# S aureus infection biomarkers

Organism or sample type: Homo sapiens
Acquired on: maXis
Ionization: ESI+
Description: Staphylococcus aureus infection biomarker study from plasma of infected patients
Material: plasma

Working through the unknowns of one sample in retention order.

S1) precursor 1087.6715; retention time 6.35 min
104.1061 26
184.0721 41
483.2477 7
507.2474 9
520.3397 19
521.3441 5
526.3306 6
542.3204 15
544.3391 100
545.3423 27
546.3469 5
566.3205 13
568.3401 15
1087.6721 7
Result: The ion is C56H101N2O14P2+. Much of the strong signal is not assigned to this ion.

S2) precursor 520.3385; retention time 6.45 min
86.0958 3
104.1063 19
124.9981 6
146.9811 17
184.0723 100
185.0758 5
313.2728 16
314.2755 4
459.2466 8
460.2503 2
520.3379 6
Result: A weak lead: LPC 18:2, C26H50NO7P, [M+H]+. Estimated probability 0.54.
Annotated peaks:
104.1063 C5H14NO+
124.9981 C2H6O4P+
184.0723 C5H15NO4P+
313.2728 C19H37O3+
520.3379 precursor

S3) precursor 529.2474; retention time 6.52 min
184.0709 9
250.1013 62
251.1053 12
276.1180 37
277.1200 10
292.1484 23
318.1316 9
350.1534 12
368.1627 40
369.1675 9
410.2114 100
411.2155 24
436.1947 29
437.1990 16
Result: Likely COC(=O)CC(O)CCn1c(-c2ccc(F)cc2)c(-c2ccccc2)c(C(=O)Nc2ccccc2)c1C(C)C (C32H33FN2O4, [M+H]+). Class: Pyrroles. Estimated probability 0.75.
Ranked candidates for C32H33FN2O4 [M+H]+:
COC(=O)CC(O)CCn1c(-c2ccc(F)cc2)c(-c2ccccc2)c(C(=O)Nc2ccccc2)c1C(C)C 0.75
not listed 0.25
Annotated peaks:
250.1013 C17H13FN+
276.1180 C19H15FN+
292.1484 C20H19FN+
410.2114 C25H29FNO3+

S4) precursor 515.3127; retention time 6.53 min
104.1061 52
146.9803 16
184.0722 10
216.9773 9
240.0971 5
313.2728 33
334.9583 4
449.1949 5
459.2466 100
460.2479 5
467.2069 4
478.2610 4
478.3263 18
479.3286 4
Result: Mass differences fit C4H8 to 459.2466. Fragments with one fitting formula: 104.1061 C5H14NO+. No confident formula. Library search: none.

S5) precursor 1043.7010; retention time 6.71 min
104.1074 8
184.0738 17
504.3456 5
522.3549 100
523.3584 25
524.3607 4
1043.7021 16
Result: The ion is C52H105N2O14P2+. Much of the strong signal is not assigned to this ion.

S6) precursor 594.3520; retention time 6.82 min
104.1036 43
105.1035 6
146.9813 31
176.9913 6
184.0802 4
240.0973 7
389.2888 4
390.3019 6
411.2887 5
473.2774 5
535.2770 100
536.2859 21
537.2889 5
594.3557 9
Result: A weak lead: LPC 22:4, C30H54NO7P, [M+Na]+. Estimated probability 0.52.
Annotated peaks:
146.9813 C2H5NaO4P+
176.9913 C3H7NaO5P+
411.2887 C27H39O3+
535.2770 C27H45NaO7P+ (C3H9N lost)
536.2859 C27H46NaO7P+•
594.3557 precursor

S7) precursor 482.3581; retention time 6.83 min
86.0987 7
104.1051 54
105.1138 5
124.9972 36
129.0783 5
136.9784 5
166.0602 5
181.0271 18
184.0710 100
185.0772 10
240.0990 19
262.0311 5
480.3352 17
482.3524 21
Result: The ion is C24H53NO6P+. A better scan would help confirm this. Much of the strong signal is not assigned to this ion.

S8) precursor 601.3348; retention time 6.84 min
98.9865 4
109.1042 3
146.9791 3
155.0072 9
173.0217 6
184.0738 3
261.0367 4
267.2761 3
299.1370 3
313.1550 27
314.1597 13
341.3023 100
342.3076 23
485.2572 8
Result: Probably LPI 18:0, C27H53O12P, as [M+H]+. Estimated probability 0.74.
Annotated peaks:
313.1550 C16H26O4P+
341.3023 C21H41O3+

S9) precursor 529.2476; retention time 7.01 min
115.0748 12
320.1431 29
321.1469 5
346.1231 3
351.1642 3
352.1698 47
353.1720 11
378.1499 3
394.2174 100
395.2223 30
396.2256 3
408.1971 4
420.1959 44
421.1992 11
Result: C32H34FN2O4+; most likely C32H33FN2O4 as [M+H]+. No structure assigned. Class: Pyrroles. Estimated probability 0.90.
Ranked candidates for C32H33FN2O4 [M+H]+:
COC(=O)CCCCn1c(-c2ccc(F)cc2)c(-c2ccccc2)c(C(=O)Nc2ccc(O)cc2)c1C(C)C (in silico) 0.11
COC(=O)CCCCn1c(-c2ccc(F)cc2)c(-c2ccccc2)c(C(=O)Nc2ccccc2O)c1C(C)C (in silico) 0.04
not listed 0.85
Annotated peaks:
115.0748 C6H11O2+
352.1698 C22H23FNO2+
394.2174 C25H29FNO2+
420.1959 C26H27FNO3+

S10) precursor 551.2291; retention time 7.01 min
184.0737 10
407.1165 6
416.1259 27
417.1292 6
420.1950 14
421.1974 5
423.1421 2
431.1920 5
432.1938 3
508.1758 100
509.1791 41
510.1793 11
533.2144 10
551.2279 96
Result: C32H33FN2NaO4+; most likely C32H33FN2O4 as [M+Na]+. No structure assigned. Class: Pyrroles. Another ion of the same compound would help confirm this. Estimated probability 0.84.
Annotated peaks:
508.1758 C29H26FN2NaO4+•
551.2279 precursor

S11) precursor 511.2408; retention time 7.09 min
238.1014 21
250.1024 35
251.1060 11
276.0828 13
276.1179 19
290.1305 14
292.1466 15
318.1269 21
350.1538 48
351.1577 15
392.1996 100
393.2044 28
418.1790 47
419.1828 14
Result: Ion formula probably C32H32FN2O3+. A better scan would help confirm this. Estimated probability 0.76.
Ranked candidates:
COC(=O)CC(O)CCn1c(-c2ccc(F)cc2)c(-c2ccccc2)c(C(=O)Nc2ccccc2)c1C(C)C as [M+H-H2O]+ 0.28
CC(C)c1c(C(=O)Nc2ccccc2)c(-c2ccccc2)c(-c2ccc(F)cc2)n1CCC1CCC(=O)O1 as [M+H]+ 0.09
not listed 0.63
Annotated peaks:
238.1014 C16H13FN+
250.1024 C17H13FN+
276.1179 C19H15FN+
290.1305 C20H17FN+
292.1466 C20H19FN+
350.1538 C22H21FNO2+

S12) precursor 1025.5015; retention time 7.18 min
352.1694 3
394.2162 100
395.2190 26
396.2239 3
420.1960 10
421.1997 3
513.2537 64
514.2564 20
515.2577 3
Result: C64H67F2N4O6+; most likely C32H33FN2O3 as [2M+H]+. No structure assigned. Another ion of the same compound would help confirm this. Estimated probability 0.83.

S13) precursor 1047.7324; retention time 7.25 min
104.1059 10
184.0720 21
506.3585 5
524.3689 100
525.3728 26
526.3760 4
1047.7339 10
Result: The ion is C52H109N2O14P2+. Much of the strong signal is not assigned to this ion.

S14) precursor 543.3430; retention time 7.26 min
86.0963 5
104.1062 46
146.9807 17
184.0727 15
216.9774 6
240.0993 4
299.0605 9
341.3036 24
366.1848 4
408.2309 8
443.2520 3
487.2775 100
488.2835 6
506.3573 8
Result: Mass differences fit C4H8 to 487.2775. Fragments with one fitting formula: 104.1062 C5H14NO+. No confident formula. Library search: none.

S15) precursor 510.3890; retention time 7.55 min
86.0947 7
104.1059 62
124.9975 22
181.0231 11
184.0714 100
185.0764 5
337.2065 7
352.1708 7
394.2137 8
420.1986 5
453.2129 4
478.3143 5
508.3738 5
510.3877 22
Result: C26H57NO6P+; most likely C26H56NO6P as [M+H]+. No structure assigned. Class: Glycerophospholipids. A better scan would help confirm this. Estimated probability 0.80.
Annotated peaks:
104.1059 C5H14NO+
184.0714 C5H15NO4P+
510.3877 precursor

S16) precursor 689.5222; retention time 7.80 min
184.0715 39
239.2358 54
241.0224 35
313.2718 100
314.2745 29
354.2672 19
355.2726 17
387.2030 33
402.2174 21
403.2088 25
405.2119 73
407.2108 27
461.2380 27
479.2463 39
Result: Ion formula probably C37H74N2O7P+. A better scan would help confirm this. Estimated probability 0.71.
Annotated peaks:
184.0715 C5H15NO4P+
239.2358 C16H31O+
313.2718 C19H37O3+
403.2088 C19H34NO6P+•
405.2119 C18H34N2O6P+

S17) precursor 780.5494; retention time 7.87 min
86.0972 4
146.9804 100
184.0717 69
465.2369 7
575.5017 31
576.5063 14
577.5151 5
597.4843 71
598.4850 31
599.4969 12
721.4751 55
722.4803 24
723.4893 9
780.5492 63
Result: C42H80NNaO8P+; most likely C42H80NO8P as [M+Na]+. No structure assigned. Class: Glycerophospholipids. Estimated probability 0.74.
Annotated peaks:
146.9804 C2H5NaO4P+
465.2369 C23H39NaO6P+
575.5017 C37H67O4+
721.4751 C39H71NaO8P+ (C3H9N lost)
723.4893 C39H73NaO8P+ (C3H7N lost)
780.5492 precursor

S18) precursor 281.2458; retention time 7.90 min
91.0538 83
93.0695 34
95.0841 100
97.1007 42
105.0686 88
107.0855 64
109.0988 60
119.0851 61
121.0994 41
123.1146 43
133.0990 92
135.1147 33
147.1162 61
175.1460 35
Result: The ion is C18H33O2+. Class: Fatty Acyls. A better scan would help confirm this. Estimated probability 0.96.
Annotated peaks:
91.0538 C7H7+
93.0695 C7H9+
95.0841 C7H11+
97.1007 C7H13+
105.0686 C8H9+
107.0855 C8H11+
119.0851 C9H11+
121.0994 C9H13+
147.1162 C11H15+

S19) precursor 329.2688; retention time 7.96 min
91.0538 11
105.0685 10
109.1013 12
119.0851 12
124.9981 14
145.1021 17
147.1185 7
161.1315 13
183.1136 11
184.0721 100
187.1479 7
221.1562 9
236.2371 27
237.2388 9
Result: Fragments with one fitting formula: 119.0851 C9H11+, 109.1013 C8H13+, 105.0685 C8H9+, 91.0538 C7H7+. No confident formula. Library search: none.

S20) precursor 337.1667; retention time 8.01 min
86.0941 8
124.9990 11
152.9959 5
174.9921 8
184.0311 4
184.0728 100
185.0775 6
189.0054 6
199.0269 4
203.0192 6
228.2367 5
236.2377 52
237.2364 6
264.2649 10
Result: Reads as metal adduct ion. A better scan would help confirm this. Estimated probability 0.63.

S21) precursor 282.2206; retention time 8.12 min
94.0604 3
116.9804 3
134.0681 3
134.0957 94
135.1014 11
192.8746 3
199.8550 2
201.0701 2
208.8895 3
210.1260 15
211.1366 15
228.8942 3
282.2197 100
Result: C20H28N+; most likely C20H27N as [M+H]+. No structure assigned. Class: Benzene and substituted derivatives. A better scan would help confirm this. Estimated probability 0.92.
Ranked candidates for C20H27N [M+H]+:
N-phenyl-4-(2,4,4-trimethylpentan-2-yl)aniline, CC(C)(C)CC(C)(C)c1ccc(Nc2ccccc2)cc1 0.29
DBDPA, CC(C)(C)c1ccc(Nc2ccc(C(C)(C)C)cc2)cc1 0.03
not listed 0.68
Annotated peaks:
134.0957 C9H12N+
210.1260 C15H16N+ (C5H12 lost)
282.2197 precursor

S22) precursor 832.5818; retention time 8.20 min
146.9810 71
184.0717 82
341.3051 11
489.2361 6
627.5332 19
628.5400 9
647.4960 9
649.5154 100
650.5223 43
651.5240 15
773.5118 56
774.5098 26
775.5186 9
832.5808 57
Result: Ion formula probably C46H84NNaO8P+. Class: Glycerophospholipids. Estimated probability 0.61.
Annotated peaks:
146.9810 C2H5NaO4P+
489.2361 C25H39NaO6P+
774.5098 C43H76NaO8P+•
832.5808 precursor

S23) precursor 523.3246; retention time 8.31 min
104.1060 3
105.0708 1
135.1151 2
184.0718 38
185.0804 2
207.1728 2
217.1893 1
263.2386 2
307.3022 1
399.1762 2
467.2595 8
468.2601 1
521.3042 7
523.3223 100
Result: Mass differences fit C4H8 to 467.2595. Fragments with one fitting formula: 104.1060 C5H14NO+. No confident formula. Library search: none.

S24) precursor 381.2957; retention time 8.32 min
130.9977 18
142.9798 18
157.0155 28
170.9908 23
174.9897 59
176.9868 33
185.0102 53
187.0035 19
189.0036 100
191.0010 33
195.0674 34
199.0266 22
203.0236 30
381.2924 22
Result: Ion formula probably C21H42NaO4+. Another ion of the same compound would help confirm this. Much of the strong signal is not assigned to this ion.

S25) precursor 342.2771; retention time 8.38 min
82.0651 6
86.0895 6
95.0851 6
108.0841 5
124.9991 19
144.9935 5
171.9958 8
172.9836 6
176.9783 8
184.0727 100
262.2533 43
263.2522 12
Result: Fragments with one fitting formula: 95.0851 C7H11+, 82.0651 C5H8N+. No confident formula. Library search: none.

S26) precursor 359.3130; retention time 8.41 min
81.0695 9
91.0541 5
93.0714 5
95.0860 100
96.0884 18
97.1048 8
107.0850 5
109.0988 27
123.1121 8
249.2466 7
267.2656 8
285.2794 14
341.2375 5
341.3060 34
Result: Ion formula probably C21H43O4+. A better scan would help confirm this.

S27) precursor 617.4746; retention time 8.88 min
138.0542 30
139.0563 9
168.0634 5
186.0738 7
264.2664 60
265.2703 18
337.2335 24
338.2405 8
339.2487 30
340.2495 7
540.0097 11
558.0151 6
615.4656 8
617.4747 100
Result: Ion formula probably C36H66NaO6+. A better scan would help confirm this.

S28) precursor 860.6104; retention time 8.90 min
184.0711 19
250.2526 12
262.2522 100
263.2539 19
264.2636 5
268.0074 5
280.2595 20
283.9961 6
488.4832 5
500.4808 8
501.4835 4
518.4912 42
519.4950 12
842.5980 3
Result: A weak lead: Hex2Cer 34:2;O2, C46H85NO13, [M+H]+. Estimated probability 0.75.
Annotated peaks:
184.0711 C9H12O4+•
250.2526 C17H32N+
262.2522 C18H32N+
268.0074 C10H6NO8+
500.4808 C34H62NO+
518.4912 C34H64NO2+

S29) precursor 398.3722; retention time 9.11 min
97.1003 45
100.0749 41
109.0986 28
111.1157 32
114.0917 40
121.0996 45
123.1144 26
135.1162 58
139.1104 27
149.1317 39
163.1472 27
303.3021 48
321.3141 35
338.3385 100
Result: Fragments with one fitting formula: 163.1472 C12H19+, 149.1317 C11H17+, 135.1162 C10H15+, 121.0996 C9H13+, 111.1157 C8H15+, 97.1003 C7H13+. Candidate ion formulas, none certain: C23H48N3O2+ 0.19. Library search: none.
